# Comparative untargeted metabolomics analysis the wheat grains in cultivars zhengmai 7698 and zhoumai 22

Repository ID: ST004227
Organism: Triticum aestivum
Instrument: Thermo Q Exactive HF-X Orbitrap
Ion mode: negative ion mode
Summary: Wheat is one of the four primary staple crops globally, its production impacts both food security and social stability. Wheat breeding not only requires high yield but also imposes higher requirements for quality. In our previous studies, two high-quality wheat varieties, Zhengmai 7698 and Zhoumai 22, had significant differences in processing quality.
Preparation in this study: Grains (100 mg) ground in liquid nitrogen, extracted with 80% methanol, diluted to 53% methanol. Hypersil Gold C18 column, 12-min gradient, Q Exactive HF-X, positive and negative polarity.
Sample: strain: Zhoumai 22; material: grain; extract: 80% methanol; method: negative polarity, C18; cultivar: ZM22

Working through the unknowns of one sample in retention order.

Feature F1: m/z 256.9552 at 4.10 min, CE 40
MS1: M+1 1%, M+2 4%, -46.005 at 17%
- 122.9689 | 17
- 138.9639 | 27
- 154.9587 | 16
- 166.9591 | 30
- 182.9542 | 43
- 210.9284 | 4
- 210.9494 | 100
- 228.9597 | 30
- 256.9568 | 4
Reads as inorganic or metal-containing ion.

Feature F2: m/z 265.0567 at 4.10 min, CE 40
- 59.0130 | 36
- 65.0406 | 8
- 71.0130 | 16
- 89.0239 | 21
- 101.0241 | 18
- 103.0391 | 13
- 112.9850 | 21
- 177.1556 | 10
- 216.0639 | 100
Tentative composition C9H13O9-. The spectrum may be mixed.

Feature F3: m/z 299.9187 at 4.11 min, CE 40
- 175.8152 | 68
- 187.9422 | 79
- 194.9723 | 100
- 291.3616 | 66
Reads as inorganic or metal-containing ion. The spectrum may be mixed.

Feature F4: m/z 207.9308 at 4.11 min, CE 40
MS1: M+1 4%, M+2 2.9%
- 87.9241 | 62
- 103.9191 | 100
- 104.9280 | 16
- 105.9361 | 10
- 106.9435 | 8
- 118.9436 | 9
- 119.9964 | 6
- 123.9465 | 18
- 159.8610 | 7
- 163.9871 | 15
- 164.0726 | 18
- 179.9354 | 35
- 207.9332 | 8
Reads as inorganic or metal-containing ion.

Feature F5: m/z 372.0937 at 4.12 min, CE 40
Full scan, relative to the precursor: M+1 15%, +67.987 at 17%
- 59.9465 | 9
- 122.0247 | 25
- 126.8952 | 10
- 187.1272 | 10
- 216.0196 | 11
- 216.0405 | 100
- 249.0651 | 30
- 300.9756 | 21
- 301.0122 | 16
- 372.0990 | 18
Tentative composition C15H18NO10-. A better scan would help confirm this.
Peak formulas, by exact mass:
  216.0405 C12H8O4-•
  122.0247 C6H4NO2-

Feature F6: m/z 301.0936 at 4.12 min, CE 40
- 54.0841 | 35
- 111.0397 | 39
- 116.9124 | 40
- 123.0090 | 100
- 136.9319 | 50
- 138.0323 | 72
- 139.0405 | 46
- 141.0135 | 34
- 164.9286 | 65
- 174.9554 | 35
Tentative composition C13H17O8-. A better scan would help confirm this. The spectrum may be mixed.

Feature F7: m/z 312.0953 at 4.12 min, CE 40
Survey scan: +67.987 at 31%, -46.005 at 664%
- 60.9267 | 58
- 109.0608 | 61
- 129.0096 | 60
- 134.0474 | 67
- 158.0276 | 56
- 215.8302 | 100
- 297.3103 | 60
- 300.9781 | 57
Composition C11H14N5O6-; not identified further. Another ion of the same compound would help confirm this. Some main peaks are unassigned, so the spectrum may be mixed.

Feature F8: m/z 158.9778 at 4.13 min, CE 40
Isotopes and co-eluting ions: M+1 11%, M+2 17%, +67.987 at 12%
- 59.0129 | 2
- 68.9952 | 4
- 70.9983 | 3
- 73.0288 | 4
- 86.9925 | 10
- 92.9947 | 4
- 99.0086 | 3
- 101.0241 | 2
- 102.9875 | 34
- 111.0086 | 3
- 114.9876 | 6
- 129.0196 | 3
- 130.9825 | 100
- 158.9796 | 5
Probably not a sample metabolite as such: magnesium adduct ion, MgC3H3O6-.

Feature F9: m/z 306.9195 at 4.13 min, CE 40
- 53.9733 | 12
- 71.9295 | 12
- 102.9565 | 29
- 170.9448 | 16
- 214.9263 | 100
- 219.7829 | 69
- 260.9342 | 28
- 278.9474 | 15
Reads as inorganic or metal-containing ion. The spectrum may be mixed.

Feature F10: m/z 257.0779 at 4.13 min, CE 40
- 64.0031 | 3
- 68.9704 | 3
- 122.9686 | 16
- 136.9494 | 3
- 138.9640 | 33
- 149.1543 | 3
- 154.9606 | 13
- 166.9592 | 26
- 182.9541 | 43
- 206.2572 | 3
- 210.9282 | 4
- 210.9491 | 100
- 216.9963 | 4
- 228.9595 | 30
Reads as inorganic or metal-containing ion. The spectrum may be mixed.

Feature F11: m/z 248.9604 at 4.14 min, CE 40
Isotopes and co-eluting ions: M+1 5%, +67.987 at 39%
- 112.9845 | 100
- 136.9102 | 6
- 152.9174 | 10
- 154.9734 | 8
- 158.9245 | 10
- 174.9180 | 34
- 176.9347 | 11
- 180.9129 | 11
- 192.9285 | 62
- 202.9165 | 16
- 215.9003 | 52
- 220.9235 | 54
Reads as inorganic or metal-containing ion.

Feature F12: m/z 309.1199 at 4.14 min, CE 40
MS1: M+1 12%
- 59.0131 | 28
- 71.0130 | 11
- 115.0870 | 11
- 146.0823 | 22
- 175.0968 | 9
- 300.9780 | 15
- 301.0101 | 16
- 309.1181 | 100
Tentative composition C12H21O9-. A better scan would help confirm this.

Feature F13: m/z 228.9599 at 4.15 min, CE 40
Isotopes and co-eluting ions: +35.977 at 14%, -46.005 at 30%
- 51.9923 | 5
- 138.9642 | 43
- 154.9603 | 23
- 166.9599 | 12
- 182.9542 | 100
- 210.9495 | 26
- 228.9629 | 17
Reads as inorganic or metal-containing ion.

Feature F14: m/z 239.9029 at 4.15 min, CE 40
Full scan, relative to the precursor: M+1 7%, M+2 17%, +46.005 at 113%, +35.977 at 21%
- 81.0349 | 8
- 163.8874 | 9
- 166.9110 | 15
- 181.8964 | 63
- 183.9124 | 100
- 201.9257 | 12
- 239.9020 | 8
Reads as inorganic or metal-containing ion.

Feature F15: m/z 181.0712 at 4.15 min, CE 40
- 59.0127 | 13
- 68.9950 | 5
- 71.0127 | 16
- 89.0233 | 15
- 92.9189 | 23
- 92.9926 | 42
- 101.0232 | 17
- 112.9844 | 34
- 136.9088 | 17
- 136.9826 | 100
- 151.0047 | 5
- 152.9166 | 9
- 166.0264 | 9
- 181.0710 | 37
Tentative composition C6H13O6-. A better scan would help confirm this. Some main peaks are unassigned, so the spectrum may be mixed. The spectrum may be mixed.

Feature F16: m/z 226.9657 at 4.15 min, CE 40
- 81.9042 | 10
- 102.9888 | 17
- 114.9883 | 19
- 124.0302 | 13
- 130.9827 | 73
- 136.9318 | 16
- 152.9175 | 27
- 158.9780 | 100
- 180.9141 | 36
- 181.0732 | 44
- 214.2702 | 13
Reads as inorganic or metal-containing ion. The spectrum may be mixed.

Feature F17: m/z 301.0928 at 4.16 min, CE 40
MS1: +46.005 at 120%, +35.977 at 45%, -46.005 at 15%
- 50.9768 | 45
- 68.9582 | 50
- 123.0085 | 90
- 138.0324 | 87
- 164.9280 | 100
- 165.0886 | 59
Tentative composition C13H17O8-. Some main peaks are unassigned, so the spectrum may be mixed.

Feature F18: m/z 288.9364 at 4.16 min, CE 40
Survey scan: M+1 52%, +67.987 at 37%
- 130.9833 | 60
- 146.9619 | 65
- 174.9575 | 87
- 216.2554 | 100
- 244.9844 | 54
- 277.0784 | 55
Reads as inorganic or metal-containing ion.

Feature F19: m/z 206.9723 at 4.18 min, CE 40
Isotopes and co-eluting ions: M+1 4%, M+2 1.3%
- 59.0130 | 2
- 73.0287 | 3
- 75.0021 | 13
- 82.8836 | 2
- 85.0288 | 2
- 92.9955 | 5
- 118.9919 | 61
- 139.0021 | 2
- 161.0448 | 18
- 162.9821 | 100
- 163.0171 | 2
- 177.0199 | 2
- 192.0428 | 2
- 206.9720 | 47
Precursor loses CO2 to 162.9821.

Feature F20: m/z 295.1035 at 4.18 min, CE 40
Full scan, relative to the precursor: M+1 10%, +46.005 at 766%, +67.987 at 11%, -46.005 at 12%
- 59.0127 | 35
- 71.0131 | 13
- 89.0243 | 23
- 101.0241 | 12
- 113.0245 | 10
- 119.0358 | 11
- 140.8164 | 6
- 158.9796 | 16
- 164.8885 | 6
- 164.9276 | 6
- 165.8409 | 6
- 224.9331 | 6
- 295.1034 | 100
Unknown.

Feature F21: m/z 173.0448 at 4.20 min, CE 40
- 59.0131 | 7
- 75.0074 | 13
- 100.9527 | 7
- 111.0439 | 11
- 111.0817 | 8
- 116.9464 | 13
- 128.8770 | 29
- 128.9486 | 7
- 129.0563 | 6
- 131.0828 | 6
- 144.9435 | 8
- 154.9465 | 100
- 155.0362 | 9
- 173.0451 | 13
Tentative composition C7H9O5-. Some main peaks are unassigned, so the spectrum may be mixed. The spectrum may be mixed.

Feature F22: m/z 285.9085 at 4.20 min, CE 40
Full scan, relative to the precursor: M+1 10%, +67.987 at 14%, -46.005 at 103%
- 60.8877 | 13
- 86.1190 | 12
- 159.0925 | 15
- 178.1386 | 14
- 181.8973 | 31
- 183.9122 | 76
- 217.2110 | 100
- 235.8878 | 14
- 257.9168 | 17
Reads as inorganic or metal-containing ion. A better scan would help confirm this.

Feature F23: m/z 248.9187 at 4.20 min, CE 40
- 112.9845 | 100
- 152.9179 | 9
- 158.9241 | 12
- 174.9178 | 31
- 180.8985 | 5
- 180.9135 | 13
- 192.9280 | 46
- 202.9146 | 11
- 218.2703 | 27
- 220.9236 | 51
Reads as inorganic or metal-containing ion. The spectrum may be mixed.

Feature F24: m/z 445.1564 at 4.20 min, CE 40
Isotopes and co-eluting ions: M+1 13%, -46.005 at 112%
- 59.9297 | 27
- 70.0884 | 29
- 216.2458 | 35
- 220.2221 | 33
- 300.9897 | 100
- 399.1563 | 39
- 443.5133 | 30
Tentative composition C16H29O14-. A better scan would help confirm this. Some main peaks are unassigned, so the spectrum may be mixed.

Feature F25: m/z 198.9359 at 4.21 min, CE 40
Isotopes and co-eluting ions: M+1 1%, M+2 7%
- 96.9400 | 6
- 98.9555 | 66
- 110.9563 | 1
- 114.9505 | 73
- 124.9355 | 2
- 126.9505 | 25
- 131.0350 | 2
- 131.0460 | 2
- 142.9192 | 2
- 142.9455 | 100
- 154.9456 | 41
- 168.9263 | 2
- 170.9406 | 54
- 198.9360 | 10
Reads as inorganic or metal-containing ion.

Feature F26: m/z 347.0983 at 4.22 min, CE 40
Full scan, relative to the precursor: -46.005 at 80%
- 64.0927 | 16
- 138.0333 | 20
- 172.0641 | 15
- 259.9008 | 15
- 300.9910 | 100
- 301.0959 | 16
Tentative composition C14H19O10-. Another ion of the same compound would help confirm this. Some main peaks are unassigned, so the spectrum may be mixed.

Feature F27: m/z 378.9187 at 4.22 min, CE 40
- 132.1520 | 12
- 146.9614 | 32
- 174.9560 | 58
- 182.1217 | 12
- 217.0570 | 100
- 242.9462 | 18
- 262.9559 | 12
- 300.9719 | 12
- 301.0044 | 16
Reads as inorganic or metal-containing ion. A better scan would help confirm this. The spectrum may be mixed.

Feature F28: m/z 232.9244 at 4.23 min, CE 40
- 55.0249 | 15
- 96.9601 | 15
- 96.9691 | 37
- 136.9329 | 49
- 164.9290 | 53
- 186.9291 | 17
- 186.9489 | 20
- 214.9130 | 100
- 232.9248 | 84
Reads as inorganic or metal-containing ion. The spectrum may be mixed.

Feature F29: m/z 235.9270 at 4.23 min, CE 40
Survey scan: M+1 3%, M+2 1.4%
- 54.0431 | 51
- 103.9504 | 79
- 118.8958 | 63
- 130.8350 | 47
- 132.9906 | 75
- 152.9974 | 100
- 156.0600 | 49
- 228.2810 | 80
Reads as inorganic or metal-containing ion. A better scan would help confirm this.
